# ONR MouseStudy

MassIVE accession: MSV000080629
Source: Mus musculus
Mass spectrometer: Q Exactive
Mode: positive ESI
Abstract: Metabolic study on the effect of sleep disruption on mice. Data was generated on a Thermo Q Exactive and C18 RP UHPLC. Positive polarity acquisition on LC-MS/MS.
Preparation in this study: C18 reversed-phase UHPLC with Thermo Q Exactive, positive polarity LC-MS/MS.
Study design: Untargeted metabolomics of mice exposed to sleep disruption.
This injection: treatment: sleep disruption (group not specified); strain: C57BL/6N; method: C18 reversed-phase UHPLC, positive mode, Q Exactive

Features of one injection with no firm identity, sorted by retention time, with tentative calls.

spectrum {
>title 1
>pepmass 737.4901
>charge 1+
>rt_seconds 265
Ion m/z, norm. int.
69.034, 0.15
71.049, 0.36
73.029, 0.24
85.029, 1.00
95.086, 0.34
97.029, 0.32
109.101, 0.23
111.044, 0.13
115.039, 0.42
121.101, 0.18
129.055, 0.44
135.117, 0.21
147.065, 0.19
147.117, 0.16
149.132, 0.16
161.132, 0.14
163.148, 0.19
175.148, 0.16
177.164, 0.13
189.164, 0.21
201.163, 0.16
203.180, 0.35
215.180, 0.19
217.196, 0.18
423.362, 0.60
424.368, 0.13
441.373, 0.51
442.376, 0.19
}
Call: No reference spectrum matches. No formula scored well. Small ions: 163.148 C12H19+, 161.132 C12H17+, 149.132 C11H17+, 147.117 C11H15+, 135.117 C10H15+, 129.055 C6H9O3+, 121.101 C9H13+, 115.039 C5H7O3+, 111.044 C6H7O2+, 109.101 C8H13+, 97.029 C5H5O2+, 95.086 C7H11+, 85.029 C4H5O2+, 73.029 C3H5O2+, 71.049 C4H7O+, 69.034 C4H5O+.

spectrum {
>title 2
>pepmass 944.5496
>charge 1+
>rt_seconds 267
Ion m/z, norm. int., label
71.049, 0.38, C4H7O+
81.070, 0.12, C6H9+
83.049, 0.17, C5H7O+
85.029, 1.00, C4H5O2+
95.086, 0.28, C7H11+
107.086, 0.11, C8H11+
109.101, 0.25, C8H13+
111.044, 0.25, C6H7O2+
121.101, 0.14, C9H13+
123.117, 0.15, C9H15+
129.055, 0.50, C6H9O3+
135.117, 0.13, C10H15+
137.132, 0.11, C10H17+
141.018, 0.42, C6H5O4+
145.050, 0.12, C6H9O4+
147.065, 0.23, C6H11O4+
149.133, 0.16, C11H17+
159.029, 0.14, C6H7O5+
163.060, 0.22, C6H11O5+
177.164, 0.19, C13H21+
189.164, 0.12, C14H21+
191.180, 0.18, C14H23+
203.180, 0.19, C15H23+
205.195, 0.18, C15H25+
217.195, 0.16, C16H25+
407.368, 0.15, C30H47+
425.378, 0.41, C30H49O+
426.381, 0.11, 
}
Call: [M+NH4]+ of C48H78O17; a weak lead is CC1OC(OC2C(OC3C(OC4CCC5(C)C(CCC6(C)C5CC=C5C7CC(C)(C)CC(O)C7(C)CCC56C)C4(C)C)OC(C(=O)O)C(O)C3O)OC(CO)C(O)C2O)C(O)C(O)C1O or something close to it.
Ranked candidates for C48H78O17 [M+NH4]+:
CC1OC(OC2C(OC3C(OC4CCC5(C)C(CCC6(C)C5CC=C5C7CC(C)(C)CC(O)C7(C)CCC56C)C4(C)C)OC(C(=O)O)C(O)C3O)OC(CO)C(O)C2O)C(O)C(O)C1O: 0.67
CC1OC(OC2C(OC3C(OC4CCC5(C)C6CC=C7C8CC(C)(C)CC(O)C8(C)CCC7(C)C6(C)CCC5(C)C4(C)CO)OC(C(=O)O)C(O)C3O)OCC(O)C2O)C(O)C(O)C1O: 0.03
other: 0.30

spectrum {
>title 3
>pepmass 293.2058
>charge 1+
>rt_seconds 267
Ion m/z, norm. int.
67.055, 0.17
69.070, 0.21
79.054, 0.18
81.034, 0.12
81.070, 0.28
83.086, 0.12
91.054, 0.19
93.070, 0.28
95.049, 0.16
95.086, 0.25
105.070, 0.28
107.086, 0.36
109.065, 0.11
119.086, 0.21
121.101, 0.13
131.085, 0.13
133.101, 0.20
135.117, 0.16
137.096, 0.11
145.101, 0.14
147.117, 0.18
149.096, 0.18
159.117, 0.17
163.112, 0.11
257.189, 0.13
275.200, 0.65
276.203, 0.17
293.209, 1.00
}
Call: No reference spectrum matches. No formula scored well. Small ions: 159.117 C12H15+, 147.117 C11H15+, 145.101 C11H13+, 135.117 C10H15+, 133.101 C10H13+, 131.085 C10H11+, 121.101 C9H13+, 119.086 C9H11+, 107.086 C8H11+, 105.070 C8H9+, 95.086 C7H11+, 93.070 C7H9+, 91.054 C7H7+, 83.086 C6H11+, 81.070 C6H9+, 81.034 C5H5O+, 79.054 C6H7+, 69.070 C5H9+, 67.055 C5H7+. Often a marker: 91.054 (benzyl or tropylium); isomers are possible.

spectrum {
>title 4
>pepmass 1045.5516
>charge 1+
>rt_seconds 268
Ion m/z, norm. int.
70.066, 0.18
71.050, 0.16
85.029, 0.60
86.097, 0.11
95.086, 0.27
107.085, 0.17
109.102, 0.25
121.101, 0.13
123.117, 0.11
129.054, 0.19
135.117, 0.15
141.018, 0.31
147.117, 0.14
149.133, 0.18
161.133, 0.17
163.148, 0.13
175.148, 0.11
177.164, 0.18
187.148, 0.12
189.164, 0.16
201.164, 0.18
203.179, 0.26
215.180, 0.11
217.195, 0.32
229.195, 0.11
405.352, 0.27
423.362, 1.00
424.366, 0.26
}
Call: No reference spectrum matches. No formula scored well. Small ions: 163.148 C12H19+, 161.133 C12H17+, 149.133 C11H17+, 147.117 C11H15+, 135.117 C10H15+, 123.117 C9H15+, 121.101 C9H13+, 109.102 C8H13+, 107.085 C8H11+, 95.086 C7H11+, 86.097 C5H12N+, 85.029 C4H5O2+, 71.050 C4H7O+, 70.066 C4H8N+. Often a marker: 70.066 (proline immonium); isomers are possible.

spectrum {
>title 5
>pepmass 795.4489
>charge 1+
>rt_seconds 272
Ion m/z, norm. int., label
70.066, 0.09, 
85.029, 0.24, C4H5O2+
91.039, 0.10, C3H7O3+
95.085, 0.30, C7H11+
97.029, 0.20, C5H5O2+
107.086, 0.09, C8H11+
109.101, 0.25, C8H13+
121.101, 0.09, C9H13+
127.039, 0.19, 
133.101, 0.17, C10H13+
135.117, 0.21, C10H15+
139.112, 0.09, C9H15O+
141.018, 1.00, C6H5O4+
145.049, 0.19, C6H9O4+
147.117, 0.17, C11H15+
149.133, 0.28, C11H17+
161.133, 0.22, C12H17+
163.060, 0.24, C6H11O5+
177.164, 0.10, C13H21+
201.163, 0.19, C15H21+
203.179, 0.20, C15H23+
215.180, 0.21, C16H23+
219.174, 0.20, C15H23O+
245.190, 0.35, C17H25O+
421.348, 0.49, C30H45O+
422.350, 0.10, 
439.357, 0.70, C30H47O2+
440.358, 0.31, 
}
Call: Likely formula C42H66O14 ([M+H]+, ion C42H67O14+).
Ranked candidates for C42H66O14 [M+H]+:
CC1(C)CC(=O)C2(C)CCC3(C)C(=CCC4C5(C)CCC(OC6OC(C(=O)O)C(O)C(O)C6OC6OC(CO)C(O)C(O)C6O)C(C)(CO)C5CCC43C)C2C1: 0.14
other: 0.86

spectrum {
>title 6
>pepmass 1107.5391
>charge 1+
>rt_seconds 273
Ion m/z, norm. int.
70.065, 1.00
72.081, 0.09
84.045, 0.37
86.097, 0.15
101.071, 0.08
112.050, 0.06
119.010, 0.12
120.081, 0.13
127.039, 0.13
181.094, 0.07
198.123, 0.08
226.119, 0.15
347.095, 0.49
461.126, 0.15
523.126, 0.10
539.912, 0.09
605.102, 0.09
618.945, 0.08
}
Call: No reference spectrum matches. No formula scored well. Small ions: 120.081 C8H10N+, 112.050 C4H6N3O+, 101.071 C4H9N2O+, 86.097 C5H12N+, 84.045 C4H6NO+, 72.081 C4H10N+, 70.065 C4H8N+. Often a marker: 86.097 (leucine or isoleucine immonium), 84.045 (glutamate or glutamine fragment), 70.065 (proline immonium); isomers are possible.

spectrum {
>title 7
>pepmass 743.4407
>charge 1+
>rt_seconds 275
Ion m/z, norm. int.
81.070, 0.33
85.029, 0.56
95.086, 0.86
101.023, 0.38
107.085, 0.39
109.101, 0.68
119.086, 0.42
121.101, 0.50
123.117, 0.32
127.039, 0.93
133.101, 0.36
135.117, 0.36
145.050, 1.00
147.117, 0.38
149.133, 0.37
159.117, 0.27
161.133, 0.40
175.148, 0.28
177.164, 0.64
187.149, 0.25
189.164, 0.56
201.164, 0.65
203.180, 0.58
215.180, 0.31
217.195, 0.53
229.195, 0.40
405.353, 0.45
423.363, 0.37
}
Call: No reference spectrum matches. No formula scored well. Small ions: 161.133 C12H17+, 159.117 C12H15+, 149.133 C11H17+, 147.117 C11H15+, 135.117 C10H15+, 133.101 C10H13+, 123.117 C9H15+, 121.101 C9H13+, 119.086 C9H11+, 109.101 C8H13+, 107.085 C8H11+, 101.023 C4H5O3+, 95.086 C7H11+, 85.029 C4H5O2+, 81.070 C6H9+.

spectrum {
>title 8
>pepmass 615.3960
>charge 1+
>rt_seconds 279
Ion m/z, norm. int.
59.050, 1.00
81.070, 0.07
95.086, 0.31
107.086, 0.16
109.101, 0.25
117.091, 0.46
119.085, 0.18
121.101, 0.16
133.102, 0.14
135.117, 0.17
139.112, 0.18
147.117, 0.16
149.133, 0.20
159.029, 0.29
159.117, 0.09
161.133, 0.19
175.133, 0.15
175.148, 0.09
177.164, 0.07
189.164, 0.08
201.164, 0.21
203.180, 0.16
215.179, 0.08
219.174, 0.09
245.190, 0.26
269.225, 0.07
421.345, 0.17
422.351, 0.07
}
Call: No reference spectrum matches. Formula candidates: C29H59O13+ (score 0.27, explains 96%). Small ions: 161.133 C12H17+, 159.117 C12H15+, 149.133 C11H17+, 147.117 C11H15+, 139.112 C9H15O+, 135.117 C10H15+, 133.102 C10H13+, 121.101 C9H13+, 119.085 C9H11+, 117.091 C6H13O2+, 109.101 C8H13+, 107.086 C8H11+, 95.086 C7H11+, 81.070 C6H9+, 59.050 C3H7O+.

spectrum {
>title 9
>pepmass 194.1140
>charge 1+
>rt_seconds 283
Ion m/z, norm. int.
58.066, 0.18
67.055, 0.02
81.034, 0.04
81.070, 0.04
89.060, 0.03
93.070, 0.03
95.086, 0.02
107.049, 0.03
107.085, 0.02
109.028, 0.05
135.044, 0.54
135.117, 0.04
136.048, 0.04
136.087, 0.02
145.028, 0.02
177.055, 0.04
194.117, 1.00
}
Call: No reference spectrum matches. No formula scored well. Small ions: 135.117 C10H15+, 89.060 C4H9O2+, 81.070 C6H9+, 58.066 C3H8N+.

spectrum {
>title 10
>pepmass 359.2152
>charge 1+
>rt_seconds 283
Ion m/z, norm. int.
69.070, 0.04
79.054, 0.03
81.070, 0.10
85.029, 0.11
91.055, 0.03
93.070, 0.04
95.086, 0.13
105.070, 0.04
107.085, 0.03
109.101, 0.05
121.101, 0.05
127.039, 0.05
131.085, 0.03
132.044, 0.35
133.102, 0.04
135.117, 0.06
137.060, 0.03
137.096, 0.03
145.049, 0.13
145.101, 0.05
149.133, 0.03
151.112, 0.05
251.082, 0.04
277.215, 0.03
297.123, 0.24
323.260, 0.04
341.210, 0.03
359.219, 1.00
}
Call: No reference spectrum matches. No formula scored well. Small ions: 151.112 C10H15O+, 149.133 C11H17+, 145.101 C11H13+, 137.096 C9H13O+, 137.060 C8H9O2+, 135.117 C10H15+, 133.102 C10H13+, 131.085 C10H11+, 121.101 C9H13+, 109.101 C8H13+, 107.085 C8H11+, 105.070 C8H9+, 95.086 C7H11+, 93.070 C7H9+, 91.055 C7H7+, 85.029 C4H5O2+, 81.070 C6H9+, 79.054 C6H7+, 69.070 C5H9+.

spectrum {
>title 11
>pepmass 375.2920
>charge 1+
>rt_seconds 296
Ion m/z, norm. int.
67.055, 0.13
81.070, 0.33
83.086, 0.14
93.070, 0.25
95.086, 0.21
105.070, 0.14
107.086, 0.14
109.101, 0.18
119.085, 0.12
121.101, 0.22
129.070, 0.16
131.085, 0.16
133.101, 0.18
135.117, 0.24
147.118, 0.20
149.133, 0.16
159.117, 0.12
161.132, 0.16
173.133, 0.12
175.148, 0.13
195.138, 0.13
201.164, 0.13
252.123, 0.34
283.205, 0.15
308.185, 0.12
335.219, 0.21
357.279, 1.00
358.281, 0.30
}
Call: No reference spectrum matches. No formula scored well. Small ions: 173.133 C13H17+, 161.132 C12H17+, 159.117 C12H15+, 149.133 C11H17+, 135.117 C10H15+, 133.101 C10H13+, 131.085 C10H11+, 129.070 C10H9+, 121.101 C9H13+, 119.085 C9H11+, 109.101 C8H13+, 107.086 C8H11+, 105.070 C8H9+, 95.086 C7H11+, 93.070 C7H9+, 83.086 C6H11+, 81.070 C6H9+, 67.055 C5H7+.

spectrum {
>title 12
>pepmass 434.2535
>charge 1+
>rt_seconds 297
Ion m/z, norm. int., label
69.070, 0.22, C5H9+
81.070, 0.26, C6H9+
83.086, 0.08, C6H11+
84.081, 0.20, C5H10N+
93.070, 0.08, C7H9+
95.085, 0.19, C7H11+
107.086, 0.19, C8H11+
119.086, 0.09, C9H11+
121.101, 0.08, C9H13+
140.068, 0.22, 
149.132, 0.09, C11H17+
152.107, 0.34, C9H14NO+
156.102, 0.11, C8H14NO2+
169.026, 0.24, 
184.074, 0.10, 
198.112, 1.00, C10H16NO3+
199.115, 0.12, 
201.128, 0.10, C14H17O+
242.102, 0.22, C11H16NO5+
327.196, 0.36, C21H27O3+
345.208, 0.24, C21H29O4+ (loss of C3H7NO2)
348.180, 0.29, C19H26NO5+ (loss of C5H10O)
351.187, 0.08, 
360.180, 0.08, C20H26NO5+ (loss of C4H10O)
369.197, 0.12, 
416.243, 0.92, C24H34NO5+ (loss of H2O)
417.248, 0.32, 
434.254, 0.09, precursor
}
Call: Likely formula C24H35NO6 ([M+H]+, ion C24H36NO6+).

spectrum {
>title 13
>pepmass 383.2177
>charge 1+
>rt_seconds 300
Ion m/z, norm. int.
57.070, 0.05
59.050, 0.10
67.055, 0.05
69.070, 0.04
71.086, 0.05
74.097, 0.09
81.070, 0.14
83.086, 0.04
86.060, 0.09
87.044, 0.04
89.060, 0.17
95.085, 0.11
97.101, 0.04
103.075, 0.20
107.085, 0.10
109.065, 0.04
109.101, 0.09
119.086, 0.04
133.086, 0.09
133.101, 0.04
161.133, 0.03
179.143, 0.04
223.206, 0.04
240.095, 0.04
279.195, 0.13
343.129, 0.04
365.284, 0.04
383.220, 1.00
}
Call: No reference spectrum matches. Formula candidates: C19H31N2O6+ (score 0.86, explains 97%). Top candidate: [M+H]+ of C19H30N2O6. Under C19H31N2O6+: fragment formulas: 279.195 C17H27O3+, 223.206 C15H27O+, 179.143 C12H19O+, 161.133 C12H17+, 133.101 C10H13+, 133.086 C6H13O3+, 119.086 C9H11+, 109.101 C8H13+, 109.065 C7H9O+, 107.085 C8H11+, 103.075 C5H11O2+, 97.101 C7H13+, 95.085 C7H11+, 89.060 C4H9O2+, 87.044 C4H7O2+, 86.060 C4H8NO+, 83.086 C6H11+, 81.070 C6H9+, 74.097 C4H12N+, 71.086 C5H11+, 69.070 C5H9+, 67.055 C5H7+, 59.050 C3H7O+, 57.070 C4H9+.

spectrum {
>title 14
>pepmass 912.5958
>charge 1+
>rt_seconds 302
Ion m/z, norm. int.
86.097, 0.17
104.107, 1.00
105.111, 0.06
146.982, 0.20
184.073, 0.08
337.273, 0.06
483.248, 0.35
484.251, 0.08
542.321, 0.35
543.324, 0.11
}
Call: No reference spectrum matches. No formula scored well. Small ions: 104.107 C5H14NO+, 86.097 C5H12N+. Often a marker: 104.107 (choline); isomers are possible.

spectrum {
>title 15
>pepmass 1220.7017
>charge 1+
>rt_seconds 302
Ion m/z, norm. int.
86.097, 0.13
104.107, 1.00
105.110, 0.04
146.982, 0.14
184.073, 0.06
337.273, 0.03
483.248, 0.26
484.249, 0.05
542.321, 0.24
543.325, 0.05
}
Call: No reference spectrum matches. No formula scored well. Small ions: 104.107 C5H14NO+, 86.097 C5H12N+. Often a marker: 104.107 (choline); isomers are possible.

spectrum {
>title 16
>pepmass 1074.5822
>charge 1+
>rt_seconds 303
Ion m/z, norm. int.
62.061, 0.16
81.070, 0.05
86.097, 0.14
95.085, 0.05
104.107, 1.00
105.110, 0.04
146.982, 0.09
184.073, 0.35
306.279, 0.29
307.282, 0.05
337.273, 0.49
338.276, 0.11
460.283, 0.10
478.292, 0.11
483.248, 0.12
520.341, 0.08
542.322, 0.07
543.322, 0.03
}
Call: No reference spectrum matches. No formula scored well. Small ions: 104.107 C5H14NO+, 95.085 C7H11+, 86.097 C5H12N+, 81.070 C6H9+, 62.061 C2H8NO+. Often a marker: 104.107 (choline); isomers are possible.

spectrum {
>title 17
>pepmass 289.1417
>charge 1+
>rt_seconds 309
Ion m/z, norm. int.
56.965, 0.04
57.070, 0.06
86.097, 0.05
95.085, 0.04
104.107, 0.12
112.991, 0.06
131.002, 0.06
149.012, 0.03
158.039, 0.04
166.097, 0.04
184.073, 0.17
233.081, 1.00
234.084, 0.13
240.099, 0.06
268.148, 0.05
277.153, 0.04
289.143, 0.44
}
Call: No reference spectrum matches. No formula scored well. Small ions: 104.107 C5H14NO+, 86.097 C5H12N+, 57.070 C4H9+.
